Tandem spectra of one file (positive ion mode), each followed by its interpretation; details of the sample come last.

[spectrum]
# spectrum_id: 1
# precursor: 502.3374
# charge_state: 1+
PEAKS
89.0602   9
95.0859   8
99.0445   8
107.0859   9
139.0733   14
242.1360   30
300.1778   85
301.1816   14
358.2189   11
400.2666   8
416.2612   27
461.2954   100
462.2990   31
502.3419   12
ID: Tentative composition C26H48NO8+. RT = 4.5 min

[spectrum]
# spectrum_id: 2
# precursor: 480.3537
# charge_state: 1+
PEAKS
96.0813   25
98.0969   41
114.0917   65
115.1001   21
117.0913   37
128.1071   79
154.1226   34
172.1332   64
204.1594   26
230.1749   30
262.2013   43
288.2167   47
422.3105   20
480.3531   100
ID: Ranked ion formulas (unconfirmed): C24H50NO8+, score 0.64. Under C24H50NO8+: fragments: 422.3105 C21H44NO7+, 288.2167 C15H30NO4+, 262.2013 C13H28NO4+, 230.1749 C12H24NO3+, 204.1594 C10H22NO3+, 172.1332 C9H18NO2+, 154.1226 C9H16NO+, 117.0913 C6H13O2+. RT = 4.5 min

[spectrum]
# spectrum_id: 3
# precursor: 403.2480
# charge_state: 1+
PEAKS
123.1170   17 (C9H15+)
147.0804   31 (C10H11O+)
147.1168   15 (C11H15+)
149.0961   40 (C10H13O+)
161.1324   31 (C12H17+)
163.1117   16 (C11H15O+)
175.1117   65 (C12H15O+)
189.1273   100 (C13H17O+)
190.1307   17
203.1431   12 (C14H19O+)
267.2104   29 (C20H27+)
285.2209   96 (C20H29O+)
286.2244   24
403.2480   58 (C24H35O5+ precursor)
ID: C24H35O5+; most likely C24H34O5 as [M+H]+. No structure assigned. Confidence 0.84. RT = 4.5 min

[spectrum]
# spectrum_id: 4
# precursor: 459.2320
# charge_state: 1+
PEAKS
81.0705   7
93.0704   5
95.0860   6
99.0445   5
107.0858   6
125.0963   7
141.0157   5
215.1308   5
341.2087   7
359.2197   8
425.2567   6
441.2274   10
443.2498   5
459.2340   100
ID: By mass alone: 125.0963 C8H13O+, 107.0858 C8H11+, 99.0445 C5H7O2+, 95.0860 C7H11+, 93.0704 C7H9+, 81.0705 C6H9+. RT = 4.5 min

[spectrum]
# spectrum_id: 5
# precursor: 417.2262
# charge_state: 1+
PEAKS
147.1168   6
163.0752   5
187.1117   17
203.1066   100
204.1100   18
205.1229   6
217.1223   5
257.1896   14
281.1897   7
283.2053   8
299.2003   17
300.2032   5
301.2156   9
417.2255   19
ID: By mass alone: 147.1168 C11H15+. Ranked ion formulas (unconfirmed): C24H33O6+, score 0.38. RT = 4.5 min

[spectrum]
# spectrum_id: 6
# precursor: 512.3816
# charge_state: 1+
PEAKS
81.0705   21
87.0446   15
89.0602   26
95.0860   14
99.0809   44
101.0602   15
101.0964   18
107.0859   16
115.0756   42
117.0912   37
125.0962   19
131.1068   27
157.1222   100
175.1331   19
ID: By mass alone: 157.1222 C9H17O2+, 131.1068 C7H15O2+, 125.0962 C8H13O+, 117.0912 C6H13O2+, 115.0756 C6H11O2+, 107.0859 C8H11+, 101.0964 C6H13O+, 101.0602 C5H9O2+, 99.0809 C6H11O+, 95.0860 C7H11+, 89.0602 C4H9O2+, 87.0446 C4H7O2+, 81.0705 C6H9+. Possible markers: 89.0602 (polyethylene glycol unit). RT = 4.6 min

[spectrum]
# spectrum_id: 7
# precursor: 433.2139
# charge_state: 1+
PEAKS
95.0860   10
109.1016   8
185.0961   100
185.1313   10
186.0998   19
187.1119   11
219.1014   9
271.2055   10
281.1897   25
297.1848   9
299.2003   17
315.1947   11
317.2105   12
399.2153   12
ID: By mass alone: 109.1016 C8H13+, 95.0860 C7H11+. Ranked ion formulas (unconfirmed): C24H34O5P+, score 0.27. RT = 4.6 min

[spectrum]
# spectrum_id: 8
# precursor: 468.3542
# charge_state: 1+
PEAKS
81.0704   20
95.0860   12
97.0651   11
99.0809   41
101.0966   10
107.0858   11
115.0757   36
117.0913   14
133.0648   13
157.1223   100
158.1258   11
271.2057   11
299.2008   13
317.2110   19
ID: By mass alone: 157.1223 C9H17O2+, 117.0913 C6H13O2+, 115.0757 C6H11O2+, 107.0858 C8H11+, 101.0966 C6H13O+, 99.0809 C6H11O+, 97.0651 C6H9O+, 95.0860 C7H11+, 81.0704 C6H9+. Ranked ion formulas (unconfirmed): C23H50NO8+, score 0.15. RT = 4.6 min

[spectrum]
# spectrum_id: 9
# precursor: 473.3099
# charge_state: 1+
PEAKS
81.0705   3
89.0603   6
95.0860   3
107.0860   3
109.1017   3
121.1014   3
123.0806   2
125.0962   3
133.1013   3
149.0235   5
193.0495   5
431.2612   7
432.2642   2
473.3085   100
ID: By mass alone: 133.1013 C10H13+, 125.0962 C8H13O+, 123.0806 C8H11O+, 121.1014 C9H13+, 109.1017 C8H13+, 107.0860 C8H11+, 95.0860 C7H11+, 89.0603 C4H9O2+, 81.0705 C6H9+. Possible markers: 89.0603 (polyethylene glycol unit). RT = 4.6 min

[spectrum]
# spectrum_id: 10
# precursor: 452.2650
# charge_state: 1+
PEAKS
95.0860   42 (C7H11+)
109.1015   45 (C8H13+)
157.1016   32 (C12H13+)
157.1222   57 (C9H17O2+)
185.0961   56 (C13H13O+)
195.1169   63 (C15H15+)
229.1586   39 (C16H21O+)
265.1949   89
281.1899   50
283.2053   66 (C20H27O+)
299.2004   41 (C20H27O2+)
301.2159   54 (C20H29O2+)
317.2109   100 (C20H29O3+)
383.2213   35
ID: Tentative composition C24H38NO7+. Confidence 0.57. RT = 4.6 min.
Candidates for C24H34O7 [M+NH4]+, with the chance of each: CC(=O)OC1CC2C(C)(C)CCCC2(C)C2CCC3C(=O)OC4OC(OC(C)=O)C12C43, p=0.06; CC(=O)OC1OC2OC(=O)CC2(OC(C)=O)C1C1C2CCC3C(C)(C)CCCC3(C)C21, p=0.04; not listed, p=0.90

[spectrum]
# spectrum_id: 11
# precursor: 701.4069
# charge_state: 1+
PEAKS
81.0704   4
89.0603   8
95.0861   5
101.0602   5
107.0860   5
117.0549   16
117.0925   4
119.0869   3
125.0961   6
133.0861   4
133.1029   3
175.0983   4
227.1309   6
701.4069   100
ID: By mass alone: 133.0861 C6H13O3+, 125.0961 C8H13O+, 117.0549 C5H9O3+, 107.0860 C8H11+, 101.0602 C5H9O2+, 95.0861 C7H11+, 89.0603 C4H9O2+, 81.0704 C6H9+. Possible markers: 133.0861 (polyethylene glycol unit), 89.0603 (polyethylene glycol unit). RT = 4.6 min

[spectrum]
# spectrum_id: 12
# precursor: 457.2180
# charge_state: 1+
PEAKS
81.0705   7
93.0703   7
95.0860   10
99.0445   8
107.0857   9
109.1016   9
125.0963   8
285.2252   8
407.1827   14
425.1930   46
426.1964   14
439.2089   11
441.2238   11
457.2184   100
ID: Precursor loses H2O to 439.2089, CH4O to 425.1930. By mass alone: 125.0963 C8H13O+, 109.1016 C8H13+, 107.0857 C8H11+, 99.0445 C5H7O2+, 95.0860 C7H11+, 93.0703 C7H9+, 81.0705 C6H9+. RT = 4.6 min

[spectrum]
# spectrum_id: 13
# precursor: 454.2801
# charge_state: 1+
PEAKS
81.0706   29 (C6H9+)
95.0861   38 (C7H11+)
107.0859   25 (C8H11+)
109.1016   40 (C8H13+)
121.1014   27 (C9H13+)
133.1012   23 (C10H13+)
138.0677   40 (C8H10O2+•)
147.1169   23 (C11H15+)
231.1743   34 (C16H23O+)
267.2107   35
283.2057   63
285.2212   41 (C20H29O+)
301.2161   100 (C20H29O2+)
319.2265   31 (C20H31O3+)
ID: Tentative composition C24H40NO7+. This ion alone may not settle the call. Confidence 0.73. RT = 4.7 min

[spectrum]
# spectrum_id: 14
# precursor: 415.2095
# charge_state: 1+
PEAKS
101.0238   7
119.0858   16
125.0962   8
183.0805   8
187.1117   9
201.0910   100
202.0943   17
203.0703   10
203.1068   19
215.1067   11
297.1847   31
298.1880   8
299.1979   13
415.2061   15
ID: By mass alone: 125.0962 C8H13O+, 119.0858 C9H11+, 101.0238 C4H5O3+. RT = 4.7 min

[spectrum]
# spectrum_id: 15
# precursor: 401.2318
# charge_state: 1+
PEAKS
95.0860   31 (C7H11+)
109.1015   17 (C8H13+)
147.0821   27
175.1139   25
187.1118   32 (C13H15O+)
189.1272   43 (C13H17O+)
201.1302   19
227.1444   19
255.2106   24 (C19H27+)
267.2104   18 (C20H27+)
283.2054   100 (C20H27O+)
284.2087   28
285.2210   48 (C20H29O+)
401.2264   18
ID: Tentatively Abiesadine q, CC(C)c1ccc2c(c1)C(=O)CC1C(C)(COC(=O)CCC(=O)O)CCCC21C or a related isomer (C24H32O5, [M+H]+). Confidence 0.51. RT = 4.8 min.
Candidates for C24H32O5 [M+H]+, with the chance of each: Abiesadine q, CC(C)c1ccc2c(c1)C(=O)CC1C(C)(COC(=O)CCC(=O)O)CCCC21C, p=0.26; not listed, p=0.74

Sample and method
Source given for the study: environmental samples
Acquired on: Q Exactive
Preparation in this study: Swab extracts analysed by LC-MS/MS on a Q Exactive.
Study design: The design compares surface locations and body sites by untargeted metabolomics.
Material: car surface swab
Area: Driver
Study: MS Human habitat Group 3
Accession: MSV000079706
